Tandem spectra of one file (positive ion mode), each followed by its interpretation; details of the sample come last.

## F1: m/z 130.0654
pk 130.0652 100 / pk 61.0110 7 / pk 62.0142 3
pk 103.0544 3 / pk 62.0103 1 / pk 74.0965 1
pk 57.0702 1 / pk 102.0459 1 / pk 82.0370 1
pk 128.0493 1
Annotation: Tentative composition C9H8N+. The spectrum may be mixed. It comes off at 1.2 min. CE 30.

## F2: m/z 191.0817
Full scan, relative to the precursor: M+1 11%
pk 146.0601 100 C9H8NO+ (CH3NO lost) / pk 174.0551 16 C10H8NO2+ (NH3 lost) / pk 191.0815 11 C10H11N2O2+ precursor
Annotation: Ion C10H11N2O2+, likely [M+H]+ of C10H10N2O2; structure open. It comes off at 1.3 min. CE 30.

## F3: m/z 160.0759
pk 160.0762 100 / pk 96.0808 29 / pk 132.0809 18 C9H10N+ (CO lost)
pk 95.0492 13 C6H7O+ (C4H3N lost) / pk 130.0652 11 C9H8N+ (CH2O lost) / pk 69.0700 10
pk 145.0523 8 C9H7NO+• / pk 142.9960 8 / pk 67.0544 8 C5H7+ (C5H3NO lost)
pk 148.0758 7 / pk 158.0714 7 / pk 65.0058 6
pk 115.0579 5 / pk 117.0575 4 C8H7N+• / pk 61.0110 4
pk 105.0450 4 / pk 79.0543 4 C6H7+ (C4H3NO lost) / pk 53.0390 3 C4H5+
pk 55.0546 2 C4H7+ / pk 100.0396 2 / pk 70.0651 2
pk 118.0650 1 / pk 128.0494 1 / pk 77.0388 1
Annotation: Ion formula C10H10NO+; adduct and structure open. Possibly formed in the source. The spectrum may be mixed. It comes off at 1.3 min. CE 30.

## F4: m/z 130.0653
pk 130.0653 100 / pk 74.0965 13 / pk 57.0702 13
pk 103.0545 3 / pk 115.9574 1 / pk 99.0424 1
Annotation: Tentative composition C9H8N+. The spectrum may be mixed. It comes off at 1.4 min. CE 30.

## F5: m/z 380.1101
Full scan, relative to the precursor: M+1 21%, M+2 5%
pk 284.0854 100 C15H14N3OS+ (C2H8O2S lost) / pk 332.0888 90 C16H18N3OS2+ (CH4O2 lost) / pk 285.0933 70 C15H15N3OS+•
pk 349.0919 62 C16H19N3O2S2+• / pk 380.1100 31 C17H22N3O3S2+ precursor / pk 316.1119 31 C16H18N3O2S+ (CH4OS lost)
pk 257.0985 22 C14H15N3S+• / pk 160.0758 14 C10H10NO+ / pk 203.0279 8 C10H7N2OS+
pk 141.0481 8 C6H9N2S+ / pk 286.1019 7 C15H16N3OS+ (C2H6O2S lost) / pk 154.0560 6
pk 243.0951 6 C14H15N2S+ / pk 283.0777 6 / pk 243.0472 6 C14H11O2S+
pk 153.0485 6 C7H9N2S+ / pk 282.0692 6 C15H12N3OS+ (C2H10O2S lost) / pk 316.0583 6 C15H14N3OS2+ (C2H8O2 lost)
pk 331.0810 6
Annotation: Ion C17H22N3O3S2+, likely [M+H]+ of C17H21N3O3S2; structure open. A better scan would help confirm this. It comes off at 1.3 min. CE 30.

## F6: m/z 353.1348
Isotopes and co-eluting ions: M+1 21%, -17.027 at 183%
pk 160.0759 100 C10H10NO+ / pk 287.1043 26 / pk 289.1007 20
pk 336.1082 16 C16H18NO7+ (NH3 lost) / pk 213.9279 8
Annotation: Ion C16H21N2O7+, likely [M+NH4]+ of C16H17NO7; structure open. Likely class: Organooxygen compounds. It comes off at 1.4 min. CE 30.

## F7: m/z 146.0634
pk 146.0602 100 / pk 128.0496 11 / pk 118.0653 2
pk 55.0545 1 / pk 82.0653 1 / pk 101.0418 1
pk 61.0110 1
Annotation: Fragments with one fitting formula: 82.0653 C5H8N+, 55.0545 C4H7+. The spectrum may be mixed. It comes off at 1.5 min. CE 30.

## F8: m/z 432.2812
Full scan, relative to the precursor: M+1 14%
pk 89.0598 100 C4H9O2+ (piece *CCOCCO) / pk 133.0860 62 C6H13O3+ (piece *CCOCCOCCO) / pk 415.2549 25 C18H39O10+ (NH3 lost)
pk 177.1124 21 C8H17O4+ (piece *CCOCCOCCOCCO) / pk 119.0861 6 C9H11+ / pk 87.0442 5 C4H7O2+
pk 221.1387 4
Annotation: [M+NH4]+ of C18H38O10, probably Nonaethylene glycol, OCCOCCOCCOCCOCCOCCOCCOCCOCCO. Likely class: Organooxygen compounds. It comes off at 1.5 min. CE 30.
Candidates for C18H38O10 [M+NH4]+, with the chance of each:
Nonaethylene glycol, OCCOCCOCCOCCOCCOCCOCCOCCOCCO (88%)
other (12%)

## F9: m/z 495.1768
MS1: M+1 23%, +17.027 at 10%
pk 160.0759 100 C10H10NO+ / pk 348.1082 11 C17H18NO7+ / pk 145.0524 10
pk 289.1321 7 / pk 288.1234 5 C16H18NO4+ / pk 320.1471 5
pk 173.0834 4 / pk 287.1184 3 / pk 130.0654 3
Annotation: Tentative composition C26H27N2O8+. It comes off at 1.3 min. CE 30.

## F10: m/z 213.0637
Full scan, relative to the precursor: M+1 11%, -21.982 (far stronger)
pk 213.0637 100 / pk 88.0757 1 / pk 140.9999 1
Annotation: Ion formula C10H10N2NaO2+; adduct and structure open. This ion alone may not settle the call. It comes off at 1.5 min. CE 30.

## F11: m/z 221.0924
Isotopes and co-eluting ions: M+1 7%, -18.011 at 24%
pk 146.0602 100 C9H8NO+ (C2H5NO2 lost) / pk 176.0709 64 C10H10NO2+ (CH3NO lost) / pk 147.0554 28 C8H7N2O+ (C3H6O2 lost)
pk 173.0713 14 C10H9N2O+ (CH4O2 lost) / pk 145.0528 12 C9H7NO+• / pk 145.0758 9 C9H9N2+ (C2H4O3 lost)
pk 204.0657 8 C11H10NO3+ (NH3 lost) / pk 160.0757 6 C10H10NO+ (CH3NO2 lost) / pk 162.0549 4
pk 173.0466 3 / pk 128.0496 3
Annotation: [M+H]+ of C11H12N2O3; best candidate, uncertain: 2-(1-methoxy-2-oxo-3H-indol-3-yl)acetamide, CON1C(=O)C(CC(N)=O)c2ccccc21. It comes off at 1.3 min. CE 30.
Candidates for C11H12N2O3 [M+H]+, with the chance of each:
2-(1-methoxy-2-oxo-3H-indol-3-yl)acetamide, CON1C(=O)C(CC(N)=O)c2ccccc21 (55%)
other (45%)

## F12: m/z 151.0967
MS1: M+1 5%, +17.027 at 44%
pk 89.0598 100 C4H9O2+ (piece *CCOCCO)
Annotation: [M+H]+ of C6H14O4, probably Triethylene glycol, OCCOCCOCCO. Likely class: Organooxygen compounds. It comes off at 1.5 min. CE 30.
Candidates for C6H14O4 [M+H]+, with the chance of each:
Triethylene glycol, OCCOCCOCCO (73%)
other (27%)

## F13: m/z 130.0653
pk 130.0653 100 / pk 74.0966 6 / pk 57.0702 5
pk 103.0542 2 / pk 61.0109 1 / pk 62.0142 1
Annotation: Tentative composition C9H8N+. The spectrum may be mixed. It comes off at 1.3 min. CE 30.

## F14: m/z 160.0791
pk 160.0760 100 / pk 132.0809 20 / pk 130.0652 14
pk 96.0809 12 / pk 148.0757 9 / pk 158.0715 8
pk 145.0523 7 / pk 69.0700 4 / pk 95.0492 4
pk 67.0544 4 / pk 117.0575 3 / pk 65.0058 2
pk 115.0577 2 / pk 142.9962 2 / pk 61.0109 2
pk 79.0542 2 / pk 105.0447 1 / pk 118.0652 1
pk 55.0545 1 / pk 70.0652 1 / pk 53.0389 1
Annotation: Fragments with one fitting formula: 96.0809 C6H10N+, 69.0700 C5H9+, 67.0544 C5H7+. The spectrum may be mixed. It comes off at 1.3 min. CE 30.

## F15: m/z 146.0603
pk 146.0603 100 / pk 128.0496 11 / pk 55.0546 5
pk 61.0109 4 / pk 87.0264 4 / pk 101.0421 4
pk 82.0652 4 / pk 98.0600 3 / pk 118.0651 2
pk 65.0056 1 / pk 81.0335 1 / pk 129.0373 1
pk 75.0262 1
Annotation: Ion formula C9H8NO+; adduct and structure open. The spectrum may be mixed. It comes off at 1.5 min. CE 30.

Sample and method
Organism or sample type: Arabidopsis thaliana
Mass spectrometer: Thermo Q Exactive HF hybrid Orbitrap
Method: HILIC amide, positive mode
Material: plant tissue
Title: Arabidopsis Nit1 knockout metabolomics
